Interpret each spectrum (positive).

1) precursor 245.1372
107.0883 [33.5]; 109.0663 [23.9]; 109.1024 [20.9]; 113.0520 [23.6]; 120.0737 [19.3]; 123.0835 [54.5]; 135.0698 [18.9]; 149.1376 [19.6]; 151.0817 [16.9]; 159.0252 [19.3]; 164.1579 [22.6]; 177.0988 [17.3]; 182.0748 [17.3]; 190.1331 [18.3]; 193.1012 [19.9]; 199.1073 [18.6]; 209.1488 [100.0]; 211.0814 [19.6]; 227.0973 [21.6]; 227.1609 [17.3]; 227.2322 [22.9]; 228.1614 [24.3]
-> Ion formula probably C12H21O5+. This scan alone may not settle the call. Some main peaks are unassigned, so the spectrum may be mixed. Retention time: 2.8 min.

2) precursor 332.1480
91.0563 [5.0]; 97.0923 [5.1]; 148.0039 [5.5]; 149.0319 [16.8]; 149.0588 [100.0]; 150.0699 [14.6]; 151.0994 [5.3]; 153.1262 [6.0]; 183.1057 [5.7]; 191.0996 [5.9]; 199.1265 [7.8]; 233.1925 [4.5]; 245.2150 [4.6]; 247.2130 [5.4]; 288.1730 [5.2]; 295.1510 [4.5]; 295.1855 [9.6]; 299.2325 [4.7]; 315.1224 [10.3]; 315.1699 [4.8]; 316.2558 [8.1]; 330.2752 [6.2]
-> Ion formula probably C18H22NO5+. Estimated probability 0.57. Retention time: 1.6 min.
Assigned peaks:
  m/z 149.0588 C9H9O2+
  m/z 153.1262 C10H17O+
  m/z 315.1224 C18H19O5+ loss of NH3

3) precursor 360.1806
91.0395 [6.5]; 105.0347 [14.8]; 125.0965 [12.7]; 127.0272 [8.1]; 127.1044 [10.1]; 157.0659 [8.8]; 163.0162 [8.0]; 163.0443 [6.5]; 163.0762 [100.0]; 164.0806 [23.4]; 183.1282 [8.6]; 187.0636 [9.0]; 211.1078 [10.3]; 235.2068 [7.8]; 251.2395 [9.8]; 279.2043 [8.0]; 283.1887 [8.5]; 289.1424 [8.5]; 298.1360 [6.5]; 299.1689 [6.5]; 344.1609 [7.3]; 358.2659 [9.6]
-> Ion formula probably C20H26NO5+. This scan alone may not settle the call. Estimated probability 0.84. Retention time: 1.9 min.
Assigned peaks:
  m/z 91.0395 C3H7O3+
  m/z 105.0347 C7H5O+
  m/z 125.0965 C8H13O+
  m/z 157.0659 C11H9O+
  m/z 163.0762 C10H11O2+
  m/z 289.1424 C17H21O4+ loss of C3H5NO

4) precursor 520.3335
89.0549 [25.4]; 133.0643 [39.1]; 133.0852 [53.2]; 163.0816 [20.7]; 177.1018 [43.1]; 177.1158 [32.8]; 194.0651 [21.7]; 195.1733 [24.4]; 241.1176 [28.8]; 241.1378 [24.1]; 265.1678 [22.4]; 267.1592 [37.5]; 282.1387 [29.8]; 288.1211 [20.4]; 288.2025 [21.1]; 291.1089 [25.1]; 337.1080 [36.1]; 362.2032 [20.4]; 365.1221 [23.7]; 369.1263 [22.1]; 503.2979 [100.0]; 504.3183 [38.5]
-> Ion formula probably C22H50NO12+. This scan alone may not settle the call. Retention time: 2.8 min.

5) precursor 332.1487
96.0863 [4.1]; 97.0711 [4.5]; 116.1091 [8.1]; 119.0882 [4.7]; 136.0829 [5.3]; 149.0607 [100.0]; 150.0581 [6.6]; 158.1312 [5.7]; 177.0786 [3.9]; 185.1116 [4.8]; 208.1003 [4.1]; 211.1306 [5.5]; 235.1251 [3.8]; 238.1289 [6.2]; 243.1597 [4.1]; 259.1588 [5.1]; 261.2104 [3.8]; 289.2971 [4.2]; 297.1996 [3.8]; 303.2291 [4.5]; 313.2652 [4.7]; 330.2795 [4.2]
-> Ion formula probably C18H22NO5+. Estimated probability 0.59. Retention time: 2.1 min.
Assigned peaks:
  m/z 149.0607 C9H9O2+

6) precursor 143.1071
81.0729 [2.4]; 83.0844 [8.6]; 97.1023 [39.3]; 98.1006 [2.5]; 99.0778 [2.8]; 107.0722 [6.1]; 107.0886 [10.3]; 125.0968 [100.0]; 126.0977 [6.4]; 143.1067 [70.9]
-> C8H15O2+; most likely C8H14O2 as [M+H]+. No structure assigned. This scan alone may not settle the call. Estimated probability 0.91. Retention time: 2.7 min.
Candidates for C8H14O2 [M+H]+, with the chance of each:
  gamma-Octanolactone, CCCCC1CCC(=O)O1, p=9%
  CCCC1CCCC(=O)O1, p=4%
  something else, p=87%
Assigned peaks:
  m/z 83.0844 C6H11+ loss of C2H4O2
  m/z 97.1023 C7H13+ loss of CH2O2
  m/z 125.0968 C8H13O+ loss of H2O
  m/z 143.1067 precursor

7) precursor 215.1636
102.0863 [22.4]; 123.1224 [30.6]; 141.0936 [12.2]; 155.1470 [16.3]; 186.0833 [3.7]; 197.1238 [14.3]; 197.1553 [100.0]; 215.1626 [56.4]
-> Ion formula probably C12H23O3+. Possibly formed in the source. Estimated probability 0.65. Retention time: 2.2 min.
Assigned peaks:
  m/z 197.1553 C12H21O2+ loss of H2O
  m/z 215.1626 precursor

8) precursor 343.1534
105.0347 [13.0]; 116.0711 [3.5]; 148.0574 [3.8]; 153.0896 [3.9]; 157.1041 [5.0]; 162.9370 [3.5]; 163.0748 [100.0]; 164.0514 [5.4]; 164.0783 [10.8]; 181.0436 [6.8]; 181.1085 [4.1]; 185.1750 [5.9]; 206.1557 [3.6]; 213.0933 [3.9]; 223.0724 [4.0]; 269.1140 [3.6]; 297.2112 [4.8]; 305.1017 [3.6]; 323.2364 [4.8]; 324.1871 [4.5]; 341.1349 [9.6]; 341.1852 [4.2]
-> Likely Di(propylene glycol) dibenzoate, CC(COCC(C)OC(=O)c1ccccc1)OC(=O)c1ccccc1 (C20H22O5, [M+H]+). Estimated probability 0.75. Retention time: 2.8 min.
Candidates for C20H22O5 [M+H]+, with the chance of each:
  Di(propylene glycol) dibenzoate, CC(COCC(C)OC(=O)c1ccccc1)OC(=O)c1ccccc1, p=75%
  2-(2-benzoyloxypropoxy)propyl benzoate, CC(COC(=O)c1ccccc1)OCC(C)OC(=O)c1ccccc1, p=4%
  something else, p=21%
Assigned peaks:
  m/z 105.0347 C7H5O+ benzoyl
  m/z 163.0748 C10H11O2+ (piece *CC(C)OC(=O)c1ccccc1)

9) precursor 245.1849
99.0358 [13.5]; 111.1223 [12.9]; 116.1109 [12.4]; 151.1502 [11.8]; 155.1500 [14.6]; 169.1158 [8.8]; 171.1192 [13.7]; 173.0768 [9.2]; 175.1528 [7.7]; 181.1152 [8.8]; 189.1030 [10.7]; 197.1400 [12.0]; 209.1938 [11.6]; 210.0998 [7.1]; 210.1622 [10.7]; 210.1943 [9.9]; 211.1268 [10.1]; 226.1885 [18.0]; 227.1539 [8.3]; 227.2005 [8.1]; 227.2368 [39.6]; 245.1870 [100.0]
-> Ion formula probably C12H25N2O3+. This scan alone may not settle the call. Some main peaks are unassigned, so the spectrum may be mixed. Retention time: 2.0 min.

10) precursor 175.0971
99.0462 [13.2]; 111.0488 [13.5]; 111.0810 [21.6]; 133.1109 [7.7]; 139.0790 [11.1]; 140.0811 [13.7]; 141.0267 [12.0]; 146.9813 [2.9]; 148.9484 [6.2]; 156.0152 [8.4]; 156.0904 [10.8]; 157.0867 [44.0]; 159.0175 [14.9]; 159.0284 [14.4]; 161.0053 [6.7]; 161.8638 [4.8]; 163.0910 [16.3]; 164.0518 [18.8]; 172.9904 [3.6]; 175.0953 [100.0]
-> The ion is C8H15O4+. This scan alone may not settle the call. Retention time: 2.7 min.

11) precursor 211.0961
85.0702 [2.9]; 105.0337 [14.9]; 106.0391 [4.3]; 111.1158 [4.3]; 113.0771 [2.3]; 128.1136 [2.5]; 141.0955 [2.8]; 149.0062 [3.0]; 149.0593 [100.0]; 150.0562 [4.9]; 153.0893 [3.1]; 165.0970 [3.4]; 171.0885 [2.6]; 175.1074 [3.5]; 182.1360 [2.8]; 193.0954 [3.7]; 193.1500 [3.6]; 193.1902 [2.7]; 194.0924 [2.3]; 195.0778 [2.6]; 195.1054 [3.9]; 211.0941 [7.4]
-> Likely 2-(2-Hydroxyethoxy)ethyl benzoate, O=C(OCCOCCO)c1ccccc1 (C11H14O4, [M+H]+). This scan alone may not settle the call. Estimated probability 0.77. Retention time: 2.8 min.
Candidates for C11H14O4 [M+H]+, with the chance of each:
  2-(2-Hydroxyethoxy)ethyl benzoate, O=C(OCCOCCO)c1ccccc1, p=77%
  something else, p=23%
Assigned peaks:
  m/z 105.0337 C7H5O+ benzoyl
  m/z 111.1158 C8H15+ loss of C3O4
  m/z 149.0593 C9H9O2+ (piece *CCOC(=O)c1ccccc1)
  m/z 211.0941 precursor

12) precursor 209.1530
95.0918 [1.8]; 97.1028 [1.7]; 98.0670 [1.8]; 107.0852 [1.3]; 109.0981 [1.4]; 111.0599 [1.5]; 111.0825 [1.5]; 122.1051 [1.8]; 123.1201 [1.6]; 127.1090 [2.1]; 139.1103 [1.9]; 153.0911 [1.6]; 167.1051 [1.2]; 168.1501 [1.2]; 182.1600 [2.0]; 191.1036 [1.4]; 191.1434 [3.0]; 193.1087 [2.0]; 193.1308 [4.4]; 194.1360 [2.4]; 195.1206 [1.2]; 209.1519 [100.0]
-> Ion formula probably C13H21O2+. Retention time: 2.6 min.

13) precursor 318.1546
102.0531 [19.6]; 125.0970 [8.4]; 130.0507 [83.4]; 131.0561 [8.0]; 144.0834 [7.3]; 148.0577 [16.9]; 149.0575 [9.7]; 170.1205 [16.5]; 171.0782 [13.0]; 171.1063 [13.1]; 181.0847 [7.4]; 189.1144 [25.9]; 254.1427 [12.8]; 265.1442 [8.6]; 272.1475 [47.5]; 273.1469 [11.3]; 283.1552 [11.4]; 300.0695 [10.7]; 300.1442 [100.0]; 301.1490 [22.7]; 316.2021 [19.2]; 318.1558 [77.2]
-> C14H24NO7+; most likely C14H23NO7 as [M+H]+. No structure assigned. Class: Carboxylic acids and derivatives. Estimated probability 0.79. Retention time: 2.7 min.
Candidates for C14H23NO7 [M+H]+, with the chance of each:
  2-[(3-acetyloxy-2-oxoheptan-4-yl)amino]pentanedioic acid, CCCC(NC(CCC(=O)O)C(=O)O)C(OC(C)=O)C(C)=O, p=5%
  O=C(O)CCCCCCCC(=O)NC(CCC(=O)O)C(=O)O (in silico), p=4%
  CC(C)CC(CCC(=O)NC(CCC(=O)O)C(=O)O)C(=O)O, p=3%
  something else, p=88%
Assigned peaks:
  m/z 125.0970 C8H13O+
  m/z 130.0507 C5H8NO3+
  m/z 181.0847 C10H13O3+
  m/z 272.1475 C13H22NO5+ loss of CH2O2
  m/z 300.1442 C14H22NO6+ loss of H2O
  m/z 318.1558 precursor

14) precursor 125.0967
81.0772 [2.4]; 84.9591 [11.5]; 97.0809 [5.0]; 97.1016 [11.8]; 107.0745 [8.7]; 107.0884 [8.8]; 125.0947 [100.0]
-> The ion is C8H13O+. This scan alone may not settle the call. Retention time: 2.7 min.

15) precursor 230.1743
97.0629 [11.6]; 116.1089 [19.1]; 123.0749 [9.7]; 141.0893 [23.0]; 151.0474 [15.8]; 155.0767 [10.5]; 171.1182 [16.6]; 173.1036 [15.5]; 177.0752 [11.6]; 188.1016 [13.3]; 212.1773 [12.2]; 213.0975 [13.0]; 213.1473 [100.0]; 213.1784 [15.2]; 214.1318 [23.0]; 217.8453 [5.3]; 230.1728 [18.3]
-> Ion formula probably C12H24NO3+. Estimated probability 0.59. Retention time: 2.0 min.
Assigned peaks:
  m/z 116.1089 C6H14NO+
  m/z 141.0893 C8H13O2+ loss of C4H11NO
  m/z 213.1473 C12H21O3+ loss of NH3
  m/z 230.1728 precursor

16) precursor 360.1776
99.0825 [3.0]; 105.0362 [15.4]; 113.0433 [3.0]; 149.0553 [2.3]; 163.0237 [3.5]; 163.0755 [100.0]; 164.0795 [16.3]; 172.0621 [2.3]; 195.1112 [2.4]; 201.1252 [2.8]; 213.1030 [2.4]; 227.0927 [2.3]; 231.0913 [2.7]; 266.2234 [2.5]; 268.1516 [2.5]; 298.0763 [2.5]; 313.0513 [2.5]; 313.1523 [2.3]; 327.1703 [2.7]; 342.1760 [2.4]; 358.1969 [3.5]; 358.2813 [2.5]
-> [M+NH4]+ of C20H22O5; probably Di(propylene glycol) dibenzoate, CC(COCC(C)OC(=O)c1ccccc1)OC(=O)c1ccccc1 or a near isomer. Class: Benzene and substituted derivatives. This scan alone may not settle the call. Estimated probability 0.79. Retention time: 2.7 min.
Candidates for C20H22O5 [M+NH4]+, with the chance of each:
  Di(propylene glycol) dibenzoate, CC(COCC(C)OC(=O)c1ccccc1)OC(=O)c1ccccc1, p=46%
  2-(2-benzoyloxypropoxy)propyl benzoate, CC(COC(=O)c1ccccc1)OCC(C)OC(=O)c1ccccc1, p=19%
  2-(1-benzoyloxypropan-2-yloxy)propyl benzoate, CC(COC(=O)c1ccccc1)OC(C)COC(=O)c1ccccc1, p=9%
  3-(3-benzoyloxypropoxy)propyl benzoate, O=C(OCCCOCCCOC(=O)c1ccccc1)c1ccccc1, p=8%
  something else, p=18%
Assigned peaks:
  m/z 163.0755 C10H11O2+

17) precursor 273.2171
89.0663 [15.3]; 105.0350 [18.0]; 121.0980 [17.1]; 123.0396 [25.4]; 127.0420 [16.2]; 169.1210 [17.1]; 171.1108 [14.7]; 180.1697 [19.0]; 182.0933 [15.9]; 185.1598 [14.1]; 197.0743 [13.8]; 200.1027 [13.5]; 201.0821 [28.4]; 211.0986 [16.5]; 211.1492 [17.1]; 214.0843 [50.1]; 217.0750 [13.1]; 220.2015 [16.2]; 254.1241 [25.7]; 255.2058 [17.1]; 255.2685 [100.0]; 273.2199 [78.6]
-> Mass differences fit H2O to 255.2058. Retention time: 2.2 min.

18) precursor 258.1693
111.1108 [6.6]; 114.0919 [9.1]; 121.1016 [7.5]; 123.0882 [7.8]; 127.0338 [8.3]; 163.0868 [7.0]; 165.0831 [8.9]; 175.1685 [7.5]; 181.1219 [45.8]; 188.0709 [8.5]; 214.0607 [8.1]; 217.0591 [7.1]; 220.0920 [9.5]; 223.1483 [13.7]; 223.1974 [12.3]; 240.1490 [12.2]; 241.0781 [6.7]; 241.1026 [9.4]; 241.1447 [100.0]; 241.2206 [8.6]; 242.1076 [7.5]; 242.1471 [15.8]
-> Ion formula probably C13H24NO4+. Estimated probability 0.84. Retention time: 2.4 min.
Assigned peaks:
  m/z 114.0919 C6H12NO+
  m/z 121.1016 C9H13+
  m/z 175.1685 C10H23O2+ loss of C3HNO2
  m/z 181.1219 C11H17O2+ loss of C2H7NO2
  m/z 241.1447 C13H21O4+ loss of NH3

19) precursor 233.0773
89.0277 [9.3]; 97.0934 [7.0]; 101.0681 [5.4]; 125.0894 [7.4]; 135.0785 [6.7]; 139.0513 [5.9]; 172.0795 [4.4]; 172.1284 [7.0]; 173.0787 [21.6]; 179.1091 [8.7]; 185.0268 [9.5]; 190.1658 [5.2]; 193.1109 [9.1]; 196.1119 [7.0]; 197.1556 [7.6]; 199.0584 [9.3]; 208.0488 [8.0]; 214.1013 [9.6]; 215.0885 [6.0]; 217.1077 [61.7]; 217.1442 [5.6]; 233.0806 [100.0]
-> Ion formula probably C11H14NaO4+. This ion alone may not settle the call. Retention time: 2.8 min.

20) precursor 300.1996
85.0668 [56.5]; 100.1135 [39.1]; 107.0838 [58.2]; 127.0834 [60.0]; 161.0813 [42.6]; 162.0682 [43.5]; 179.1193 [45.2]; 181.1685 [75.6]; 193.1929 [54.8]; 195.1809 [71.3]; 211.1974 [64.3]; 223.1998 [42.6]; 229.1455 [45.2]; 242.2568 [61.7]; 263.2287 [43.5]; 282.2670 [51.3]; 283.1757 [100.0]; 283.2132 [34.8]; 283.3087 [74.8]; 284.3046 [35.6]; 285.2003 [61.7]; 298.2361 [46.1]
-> Ion formula probably C12H30NO7+. This scan alone may not settle the call. Retention time: 2.0 min.

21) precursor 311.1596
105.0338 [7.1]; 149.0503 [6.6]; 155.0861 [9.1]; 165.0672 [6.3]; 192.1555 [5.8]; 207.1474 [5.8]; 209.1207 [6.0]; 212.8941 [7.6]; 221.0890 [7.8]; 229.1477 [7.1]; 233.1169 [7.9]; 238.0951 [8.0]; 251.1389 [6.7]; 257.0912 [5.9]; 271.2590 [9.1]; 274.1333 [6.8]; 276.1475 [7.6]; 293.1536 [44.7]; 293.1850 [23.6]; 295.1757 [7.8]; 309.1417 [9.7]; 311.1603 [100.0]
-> Mass differences fit C2H4O2 to 251.1389. Small ions: 155.0861 C12H11+. Retention time: 2.8 min.

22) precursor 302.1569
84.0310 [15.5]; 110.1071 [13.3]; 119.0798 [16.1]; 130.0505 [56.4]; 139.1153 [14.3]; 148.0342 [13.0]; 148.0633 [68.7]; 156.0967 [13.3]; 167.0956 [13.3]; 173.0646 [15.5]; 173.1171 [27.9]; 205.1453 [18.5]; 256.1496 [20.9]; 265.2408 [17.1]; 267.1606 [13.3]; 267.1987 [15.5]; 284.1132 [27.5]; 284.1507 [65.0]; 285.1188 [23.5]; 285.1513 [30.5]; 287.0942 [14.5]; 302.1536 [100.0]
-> Mass differences fit C5H7NO3 to 173.1171. Small ions: 119.0798 C4H11N2O2+. Retention time: 2.8 min.

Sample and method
Species: Homo sapiens
Acquired on: maXis
Extract: 80% methanol
Clinical group: deceased
Material: skin swab
Method: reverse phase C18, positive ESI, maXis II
Treatment: decomposition of donor body outdoors
Dataset: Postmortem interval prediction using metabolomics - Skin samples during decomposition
